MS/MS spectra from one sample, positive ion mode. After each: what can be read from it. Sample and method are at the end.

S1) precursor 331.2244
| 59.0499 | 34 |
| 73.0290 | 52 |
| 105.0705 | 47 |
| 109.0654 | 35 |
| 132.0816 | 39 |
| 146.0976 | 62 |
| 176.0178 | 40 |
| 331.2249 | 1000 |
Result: The ion is C19H32NaO3+. Class: Fatty Acyls. Another ion of the same compound would help confirm this. Estimated probability 0.98. RT = 9.8 min Collision energy 60.
Annotated peaks: 59.0499 C3H7O+; 73.0290 C3H5O2+; 105.0705 C8H9+; 109.0654 C7H9O+; 331.2249 C19H32NaO3+ precursor

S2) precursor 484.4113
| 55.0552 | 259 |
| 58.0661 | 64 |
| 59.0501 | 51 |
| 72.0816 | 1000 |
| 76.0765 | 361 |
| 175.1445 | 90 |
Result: Tentative composition C27H54N3O4+. Another ion of the same compound would help confirm this. Estimated probability 0.82. RT = 9.6 min Collision energy 60.
Annotated peaks: 55.0552 C4H7+; 58.0661 C3H8N+; 59.0501 C3H7O+; 72.0816 C4H10N+; 76.0765 C3H10NO+; 175.1445 C8H19N2O2+

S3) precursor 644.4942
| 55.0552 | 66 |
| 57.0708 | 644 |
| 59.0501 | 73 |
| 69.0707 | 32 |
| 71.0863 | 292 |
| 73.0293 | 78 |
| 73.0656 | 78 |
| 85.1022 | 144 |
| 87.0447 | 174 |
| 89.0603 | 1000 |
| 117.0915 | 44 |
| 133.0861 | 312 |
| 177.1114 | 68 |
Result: Tentatively CCCCCCCCCCCCOCCOCCOCCOCCOCCOCCOCCOCCOCCOCCO or a related isomer (C32H66O11, [M+NH4]+). Class: Organooxygen compounds. Estimated probability 0.53. RT = 9.3 min Collision energy 60.
Annotated peaks: 55.0552 C4H7+; 57.0708 C4H9+; 59.0501 C3H7O+; 71.0863 C5H11+; 73.0293 C3H5O2+; 73.0656 C4H9O+; 85.1022 C6H13+; 87.0447 C4H7O2+; 89.0603 C4H9O2+; 117.0915 C6H13O2+; 133.0861 C6H13O3+
Ranked candidates for C32H66O11 [M+NH4]+: 0.53 CCCCCCCCCCCCOCCOCCOCCOCCOCCOCCOCCOCCOCCOCCO; 0.47 other

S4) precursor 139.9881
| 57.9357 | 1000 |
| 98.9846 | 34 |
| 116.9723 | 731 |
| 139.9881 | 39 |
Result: Reads as inorganic or metal-containing ion. Estimated probability 0.80. RT = 9.8 min Collision energy 60.

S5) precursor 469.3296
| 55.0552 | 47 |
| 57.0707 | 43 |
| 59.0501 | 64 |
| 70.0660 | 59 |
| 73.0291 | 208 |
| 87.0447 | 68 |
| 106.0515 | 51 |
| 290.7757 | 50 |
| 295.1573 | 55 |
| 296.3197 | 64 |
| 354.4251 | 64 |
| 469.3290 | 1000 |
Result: Low-mass fragments fit 87.0447 C4H7O2+, 73.0291 C3H5O2+, 70.0660 C4H8N+. No confident formula. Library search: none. RT = 9.3 min Collision energy 60.

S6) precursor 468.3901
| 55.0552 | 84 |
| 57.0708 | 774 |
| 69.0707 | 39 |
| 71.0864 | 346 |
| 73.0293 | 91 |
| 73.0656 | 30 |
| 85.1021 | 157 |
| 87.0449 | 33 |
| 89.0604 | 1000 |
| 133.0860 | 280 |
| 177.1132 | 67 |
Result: Tentatively Hexaethylene glycol monododecyl ether, CCCCCCCCCCCCOCCOCCOCCOCCOCCOCCO or a related isomer (C24H50O7, [M+NH4]+). Estimated probability 0.55. RT = 9.5 min Collision energy 60.
Annotated peaks: 55.0552 C4H7+; 57.0708 C4H9+; 71.0864 C5H11+; 73.0293 C3H5O2+; 85.1021 C6H13+
Ranked candidates for C24H50O7 [M+NH4]+: 0.55 Hexaethylene glycol monododecyl ether, CCCCCCCCCCCCOCCOCCOCCOCCOCCOCCO; 0.45 other

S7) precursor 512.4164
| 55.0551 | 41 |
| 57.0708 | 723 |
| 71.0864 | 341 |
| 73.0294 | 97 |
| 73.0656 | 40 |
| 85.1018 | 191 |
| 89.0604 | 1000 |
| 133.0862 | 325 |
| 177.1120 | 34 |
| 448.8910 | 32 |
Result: Tentatively Dodecylheptaglycol, CCCCCCCCCCCCOCCOCCOCCOCCOCCOCCOCCO or a related isomer (C26H54O8, [M+NH4]+). Class: Organooxygen compounds. Estimated probability 0.52. RT = 9.4 min Collision energy 60.
Annotated peaks: 55.0551 C4H7+; 57.0708 C4H9+; 71.0864 C5H11+; 73.0294 C3H5O2+; 73.0656 C4H9O+; 85.1018 C6H13+; 89.0604 C4H9O2+; 133.0862 C6H13O3+
Ranked candidates for C26H54O8 [M+NH4]+: 0.52 Dodecylheptaglycol, CCCCCCCCCCCCOCCOCCOCCOCCOCCOCCOCCO; 0.48 other

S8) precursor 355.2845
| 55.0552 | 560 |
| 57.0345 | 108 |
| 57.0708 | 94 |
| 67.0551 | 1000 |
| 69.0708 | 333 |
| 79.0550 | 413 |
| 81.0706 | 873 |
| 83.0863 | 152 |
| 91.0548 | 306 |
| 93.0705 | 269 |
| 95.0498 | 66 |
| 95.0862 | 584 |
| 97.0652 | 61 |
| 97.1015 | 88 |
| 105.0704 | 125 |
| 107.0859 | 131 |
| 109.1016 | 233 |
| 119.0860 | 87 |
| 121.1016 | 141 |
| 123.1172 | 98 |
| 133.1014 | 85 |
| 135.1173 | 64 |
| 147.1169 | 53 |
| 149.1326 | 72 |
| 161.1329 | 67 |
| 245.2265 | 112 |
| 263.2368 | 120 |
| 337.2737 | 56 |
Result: C21H39O4+; most likely C21H38O4 as [M+H]+. No structure assigned. Estimated probability 0.96. RT = 9.5 min Collision energy 60.
Annotated peaks: 55.0552 C4H7+; 57.0345 C3H5O+; 57.0708 C4H9+; 67.0551 C5H7+; 69.0708 C5H9+; 79.0550 C6H7+; 81.0706 C6H9+; 83.0863 C6H11+; 91.0548 C7H7+; 93.0705 C7H9+; 95.0498 C6H7O+; 95.0862 C7H11+; 97.0652 C6H9O+; 97.1015 C7H13+; 105.0704 C8H9+; 107.0859 C8H11+; 109.1016 C8H13+; 119.0860 C9H11+; 121.1016 C9H13+; 123.1172 C9H15+; 133.1014 C10H13+; 135.1173 C10H15+; 147.1169 C11H15+; 149.1326 C11H17+; 161.1329 C12H17+ (C9H22O4 lost)

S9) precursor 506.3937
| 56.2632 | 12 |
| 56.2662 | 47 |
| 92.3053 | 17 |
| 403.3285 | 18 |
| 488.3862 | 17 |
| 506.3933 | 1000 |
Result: Tentative composition C27H53N3NaO4+. This scan alone may not settle the call. RT = 9.6 min Collision energy 60.

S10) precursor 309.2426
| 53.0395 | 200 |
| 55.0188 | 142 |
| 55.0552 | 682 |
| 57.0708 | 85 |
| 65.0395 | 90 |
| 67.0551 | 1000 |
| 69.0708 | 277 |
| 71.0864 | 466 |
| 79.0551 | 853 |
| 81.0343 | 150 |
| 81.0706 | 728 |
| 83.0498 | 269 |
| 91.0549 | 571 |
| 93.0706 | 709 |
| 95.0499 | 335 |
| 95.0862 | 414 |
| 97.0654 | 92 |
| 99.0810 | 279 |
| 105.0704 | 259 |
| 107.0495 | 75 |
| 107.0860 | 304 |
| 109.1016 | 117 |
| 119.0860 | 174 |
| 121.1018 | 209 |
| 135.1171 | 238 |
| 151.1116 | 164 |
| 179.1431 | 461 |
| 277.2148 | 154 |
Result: A weak lead: FA 18:3;O methyl ester, C19H32O3, [M+H]+. Estimated probability 0.62. RT = 9.8 min Collision energy 60.
Annotated peaks: 53.0395 C4H5+; 55.0188 C3H3O+; 55.0552 C4H7+; 57.0708 C4H9+; 65.0395 C5H5+; 67.0551 C5H7+; 69.0708 C5H9+; 71.0864 C5H11+; 79.0551 C6H7+; 81.0343 C5H5O+; 81.0706 C6H9+; 83.0498 C5H7O+; 91.0549 C7H7+; 93.0706 C7H9+; 95.0499 C6H7O+; 95.0862 C7H11+; 97.0654 C6H9O+; 99.0810 C6H11O+; 105.0704 C8H9+; 107.0495 C7H7O+; 107.0860 C8H11+; 109.1016 C8H13+; 119.0860 C9H11+ (C10H22O3 lost); 121.1018 C9H13+ (C10H20O3 lost); 135.1171 C10H15+ (C9H18O3 lost); 151.1116 C10H15O+ (C9H18O2 lost); 179.1431 C12H19O+ (C7H14O2 lost)

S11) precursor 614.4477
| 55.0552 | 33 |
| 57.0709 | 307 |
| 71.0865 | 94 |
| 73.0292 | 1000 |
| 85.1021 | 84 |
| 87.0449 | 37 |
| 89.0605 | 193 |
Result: Tentative composition C30H64NO11+. The call may need more than this one scan. Estimated probability 0.55. RT = 9.4 min Collision energy 60.
Annotated peaks: 57.0709 C4H9+; 71.0865 C5H11+; 73.0292 C3H5O2+; 85.1021 C6H13+; 89.0605 C4H9O2+

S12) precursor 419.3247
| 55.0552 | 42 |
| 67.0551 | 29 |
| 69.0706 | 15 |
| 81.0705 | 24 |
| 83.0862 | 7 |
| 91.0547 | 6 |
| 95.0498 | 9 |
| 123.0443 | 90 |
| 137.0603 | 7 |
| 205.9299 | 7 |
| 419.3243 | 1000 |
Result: Tentative composition C23H44N2NaO3+. Class: Carboxylic acids and derivatives. Another ion of the same compound would help confirm this. Estimated probability 0.86. RT = 9.5 min Collision energy 60.
Annotated peaks: 55.0552 C4H7+; 67.0551 C5H7+; 69.0706 C5H9+; 81.0705 C6H9+; 83.0862 C6H11+; 91.0547 C7H7+; 95.0498 C6H7O+; 123.0443 C7H7O2+; 137.0603 C8H9O2+; 419.3243 C23H44N2NaO3+ precursor

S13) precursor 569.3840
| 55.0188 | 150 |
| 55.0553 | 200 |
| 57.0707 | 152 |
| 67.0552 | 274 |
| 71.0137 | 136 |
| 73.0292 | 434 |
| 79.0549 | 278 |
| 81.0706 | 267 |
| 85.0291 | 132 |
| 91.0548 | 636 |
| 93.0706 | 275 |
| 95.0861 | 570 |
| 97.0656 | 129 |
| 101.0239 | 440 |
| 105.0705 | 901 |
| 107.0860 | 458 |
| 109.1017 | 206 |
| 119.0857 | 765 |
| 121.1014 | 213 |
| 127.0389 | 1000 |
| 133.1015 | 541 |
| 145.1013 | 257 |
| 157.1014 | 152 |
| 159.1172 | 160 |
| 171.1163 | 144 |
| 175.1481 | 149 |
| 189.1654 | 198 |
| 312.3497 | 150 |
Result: Tentative composition C35H53O6+. Estimated probability 0.88. RT = 9.5 min Collision energy 60.
Annotated peaks: 55.0188 C3H3O+; 55.0553 C4H7+; 57.0707 C4H9+; 67.0552 C5H7+; 71.0137 C3H3O2+; 73.0292 C3H5O2+; 79.0549 C6H7+; 81.0706 C6H9+; 85.0291 C4H5O2+; 91.0548 C7H7+; 93.0706 C7H9+; 95.0861 C7H11+; 97.0656 C6H9O+; 101.0239 C4H5O3+; 105.0705 C8H9+; 107.0860 C8H11+; 109.1017 C8H13+; 119.0857 C9H11+; 121.1014 C9H13+; 127.0389 C6H7O3+; 133.1015 C10H13+; 145.1013 C11H13+; 157.1014 C12H13+; 159.1172 C12H15+; 175.1481 C13H19+; 189.1654 C14H21+

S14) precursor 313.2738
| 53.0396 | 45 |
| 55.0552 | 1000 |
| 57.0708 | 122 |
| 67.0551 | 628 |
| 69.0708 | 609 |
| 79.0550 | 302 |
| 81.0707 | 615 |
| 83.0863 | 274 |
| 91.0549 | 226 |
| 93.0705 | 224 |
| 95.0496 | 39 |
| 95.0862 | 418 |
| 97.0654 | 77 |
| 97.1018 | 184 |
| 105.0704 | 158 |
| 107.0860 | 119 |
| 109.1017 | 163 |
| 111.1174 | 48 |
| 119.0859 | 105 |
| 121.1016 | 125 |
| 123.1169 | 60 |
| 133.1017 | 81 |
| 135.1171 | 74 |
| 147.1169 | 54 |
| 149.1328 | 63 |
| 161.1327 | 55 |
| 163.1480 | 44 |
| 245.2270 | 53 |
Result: A weak lead: FA 18:1;O methyl ester, C19H36O3, [M+H]+. Estimated probability 0.85. RT = 9.7 min Collision energy 60.
Annotated peaks: 53.0396 C4H5+; 55.0552 C4H7+; 57.0708 C4H9+; 67.0551 C5H7+; 69.0708 C5H9+; 79.0550 C6H7+; 81.0707 C6H9+; 83.0863 C6H11+; 91.0549 C7H7+; 93.0705 C7H9+; 95.0862 C7H11+; 97.0654 C6H9O+; 97.1018 C7H13+; 105.0704 C8H9+; 107.0860 C8H11+; 109.1017 C8H13+; 111.1174 C8H15+; 119.0859 C9H11+ (C10H26O3 lost); 121.1016 C9H13+ (C10H24O3 lost); 123.1169 C9H15+ (C10H22O3 lost); 133.1017 C10H13+ (C9H24O3 lost); 135.1171 C10H15+ (C9H22O3 lost); 147.1169 C11H15+ (C8H22O3 lost); 149.1328 C11H17+ (C8H20O3 lost); 161.1327 C12H17+ (C7H20O3 lost); 163.1480 C12H19+ (C7H18O3 lost); 245.2270 C18H29+ (CH8O3 lost)

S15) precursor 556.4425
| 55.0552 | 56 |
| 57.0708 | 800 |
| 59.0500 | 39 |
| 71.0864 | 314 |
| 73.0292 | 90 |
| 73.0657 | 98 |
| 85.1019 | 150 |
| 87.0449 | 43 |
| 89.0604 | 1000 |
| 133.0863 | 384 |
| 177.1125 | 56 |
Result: Likely Octaethylene glycol monododecyl ether, CCCCCCCCCCCCOCCOCCOCCOCCOCCOCCOCCOCCO or a close isomer (C28H58O9, [M+NH4]+). Class: Organooxygen compounds. Estimated probability 0.74. RT = 9.4 min Collision energy 60.
Annotated peaks: 55.0552 C4H7+; 57.0708 C4H9+; 71.0864 C5H11+; 73.0292 C3H5O2+; 73.0657 C4H9O+; 85.1019 C6H13+; 87.0449 C4H7O2+; 89.0604 C4H9O2+; 133.0863 C6H13O3+; 177.1125 C8H17O4+
Ranked candidates for C28H58O9 [M+NH4]+: 0.74 Octaethylene glycol monododecyl ether, CCCCCCCCCCCCOCCOCCOCCOCCOCCOCCOCCOCCO; 0.26 other

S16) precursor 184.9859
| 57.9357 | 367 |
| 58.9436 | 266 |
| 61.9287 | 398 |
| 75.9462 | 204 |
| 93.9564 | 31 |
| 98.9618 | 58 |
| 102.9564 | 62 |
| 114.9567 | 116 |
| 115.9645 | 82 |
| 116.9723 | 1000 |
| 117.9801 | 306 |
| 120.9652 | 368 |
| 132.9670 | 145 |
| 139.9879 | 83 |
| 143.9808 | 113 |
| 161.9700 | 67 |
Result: Reads as inorganic or metal-containing ion. Estimated probability 0.80. RT = 9.4 min Collision energy 60.

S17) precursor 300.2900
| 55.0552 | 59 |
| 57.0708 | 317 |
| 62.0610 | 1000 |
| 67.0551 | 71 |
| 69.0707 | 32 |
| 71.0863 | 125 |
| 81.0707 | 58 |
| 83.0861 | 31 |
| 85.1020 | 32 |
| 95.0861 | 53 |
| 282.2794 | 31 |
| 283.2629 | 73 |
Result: Likely Palmitoylethanolamide, CCCCCCCCCCCCCCCC(=O)NCCO or a close isomer (C18H37NO2, [M+H]+). Class: Organonitrogen compounds. Estimated probability 0.88. RT = 9.5 min Collision energy 60.
Annotated peaks: 55.0552 C4H7+; 57.0708 C4H9+; 62.0610 C2H8NO+; 67.0551 C5H7+; 71.0863 C5H11+; 81.0707 C6H9+; 95.0861 C7H11+
Ranked candidates for C18H37NO2 [M+H]+: 0.88 Palmitoylethanolamide, CCCCCCCCCCCCCCCC(=O)NCCO; 0.12 other

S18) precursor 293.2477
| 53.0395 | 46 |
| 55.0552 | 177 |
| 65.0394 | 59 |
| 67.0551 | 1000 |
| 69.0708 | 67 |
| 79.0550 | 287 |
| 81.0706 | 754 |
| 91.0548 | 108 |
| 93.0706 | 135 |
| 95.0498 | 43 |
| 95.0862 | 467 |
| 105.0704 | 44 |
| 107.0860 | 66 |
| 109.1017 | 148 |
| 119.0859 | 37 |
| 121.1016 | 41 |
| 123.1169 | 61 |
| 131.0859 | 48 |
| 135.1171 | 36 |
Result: A weak lead: FA 18:3 methyl ester, C19H32O2, [M+H]+. Estimated probability 0.83. RT = 9.4 min Collision energy 60.
Annotated peaks: 53.0395 C4H5+; 55.0552 C4H7+; 65.0394 C5H5+; 67.0551 C5H7+; 69.0708 C5H9+; 79.0550 C6H7+; 81.0706 C6H9+; 91.0548 C7H7+; 93.0706 C7H9+; 95.0498 C6H7O+ (C13H26O lost); 95.0862 C7H11+ (C12H22O2 lost); 105.0704 C8H9+ (C11H24O2 lost); 107.0860 C8H11+ (C11H22O2 lost); 109.1017 C8H13+ (C11H20O2 lost); 121.1016 C9H13+ (C10H20O2 lost); 123.1169 C9H15+ (C10H18O2 lost); 131.0859 C10H11+ (C9H22O2 lost)

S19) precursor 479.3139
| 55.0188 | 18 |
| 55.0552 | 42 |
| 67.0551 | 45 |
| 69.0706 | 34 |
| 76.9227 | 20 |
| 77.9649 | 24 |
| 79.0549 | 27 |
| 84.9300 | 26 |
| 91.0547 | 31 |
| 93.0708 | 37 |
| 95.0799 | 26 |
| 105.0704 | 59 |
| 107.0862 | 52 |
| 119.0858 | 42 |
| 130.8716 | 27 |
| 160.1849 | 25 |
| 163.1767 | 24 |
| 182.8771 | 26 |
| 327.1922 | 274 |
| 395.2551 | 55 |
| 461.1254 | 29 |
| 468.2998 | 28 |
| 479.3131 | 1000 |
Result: Tentative composition C29H44NaO4+. Another ion of the same compound would help confirm this. RT = 9.6 min Collision energy 60.

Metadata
Source: Rattus norvegicus
Instrument: Thermo Q Exactive Orbitrap
Preparation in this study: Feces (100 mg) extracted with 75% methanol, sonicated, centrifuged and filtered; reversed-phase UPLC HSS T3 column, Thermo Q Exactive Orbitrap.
Sample metadata: treatment: normal saline (CCl4 model control); health: CCl4-induced liver fibrosis; time: 2 weeks; material: feces; concentration: 0.90%
Dataset: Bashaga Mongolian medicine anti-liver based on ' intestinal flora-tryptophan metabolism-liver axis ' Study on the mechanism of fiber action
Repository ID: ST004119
